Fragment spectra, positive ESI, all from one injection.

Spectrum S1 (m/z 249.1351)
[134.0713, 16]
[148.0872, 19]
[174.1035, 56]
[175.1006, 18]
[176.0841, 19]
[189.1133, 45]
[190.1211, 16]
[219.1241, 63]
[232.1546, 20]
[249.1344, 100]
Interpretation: Neutral losses: CH2O to 219.1241, C2H4O2 to 189.1133, C2H5NO2 to 174.1035. By mass alone: 148.0872 C8H10N3+, 134.0713 C7H8N3+. RT 0.4 min.

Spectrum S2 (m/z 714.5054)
[239.2379, 4] C16H31O+
[304.2643, 100] C20H34NO+
[305.2681, 21]
[313.2755, 5] C19H37O3+
[575.5050, 28] C37H67O4+ loss of C2H6NO4P
[576.5088, 13]
[577.5179, 9]
Interpretation: Ion C39H73NO8P+, likely [M+H]+ of C39H72NO8P; structure open. Class: Glycerophospholipids. RT 9.8 min.
Chance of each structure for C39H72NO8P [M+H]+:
- CCC=CCC=CCC=CCCCCCCCC(=O)NCCOP(=O)(O)OCC(O)COC(=O)CCCCCCCCCCCCCCC: 30%
- CCC=CCC=CCC=CCCCCCCCC(=O)NCCOP(=O)(O)OCC(COCCCCCCCCCCCCCC)OC(C)=O: 6%
- CCCCCC=CCC=CCC=CCCCCC(=O)NCCOP(=O)(O)OCC(COCCCCCCCCCCC(C)C)OC(=O)CC: 5%
- none of these: 59%

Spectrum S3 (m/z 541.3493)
[439.2967, 79] C27H39N2O3+ loss of CH10O5
[451.2932, 43] C25H41NO6+•
[457.3078, 100] C27H41N2O4+ loss of CH8O4
[458.3105, 57]
[469.3054, 43] C25H43NO7+•
[487.3170, 72]
[488.3232, 22]
[505.3283, 34] C28H45N2O6+ loss of 2 H2O
[523.3376, 49]
[541.3489, 30] C28H49N2O8+ precursor
Interpretation: Ion C28H49N2O8+, likely [M+H]+ of C28H48N2O8; structure open. RT 5.2 min.

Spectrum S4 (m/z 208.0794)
[152.0172, 6] C7H6NOS+ loss of C4H8
[165.0252, 97] C8H7NOS+•
[165.9941, 7]
[166.0266, 6]
[176.0484, 4]
[178.0333, 46] C9H8NOS+ loss of C2H6
[179.0391, 6]
[192.0500, 21]
[193.0548, 29]
[208.0789, 100] C11H14NOS+ precursor
Interpretation: Ion formula probably C11H14NOS+. This spectrum alone may not be enough to confirm it. RT 5.6 min.

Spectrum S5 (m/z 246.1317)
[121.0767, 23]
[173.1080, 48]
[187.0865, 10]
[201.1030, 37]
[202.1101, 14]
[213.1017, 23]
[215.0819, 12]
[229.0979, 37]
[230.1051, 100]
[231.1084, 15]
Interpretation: By mass alone: 121.0767 C7H9N2+. RT 4.3 min.

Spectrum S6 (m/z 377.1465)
[187.0752, 8]
[243.0884, 13]
[244.0957, 100]
[245.0993, 12]
[257.1028, 12] C12H17O6+ loss of C5H4N4
[360.1223, 5] C17H18N3O6+ loss of NH3
Interpretation: Ion formula probably C17H21N4O6+. This spectrum alone may not be enough to confirm it. RT 3.8 min.
Chance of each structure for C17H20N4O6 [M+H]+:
- Riboflavin, Cc1cc2nc3c(=O)[nH]c(=O)nc-3n(CC(O)C(O)C(O)CO)c2cc1C: 52%
- none of these: 48%

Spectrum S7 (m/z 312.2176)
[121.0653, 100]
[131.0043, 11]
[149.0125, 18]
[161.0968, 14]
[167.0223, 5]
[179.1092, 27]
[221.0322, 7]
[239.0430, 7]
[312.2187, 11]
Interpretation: Formula candidates: C17H30NO4+ (score 0.27, explains 47%). RT 3.0 min.

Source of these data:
Source given for the study: food metagenome
Instrument: maXis
Setting: solid material, frozen
Material: Breakfast_bar_cereal_crust_with_fruit_filling_lowfat
Extract: ethanol-water (19:1)
Food category: food_source_complex
Method: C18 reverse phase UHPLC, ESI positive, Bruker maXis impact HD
Title: GFOP - Food - Beverage - Data set 1
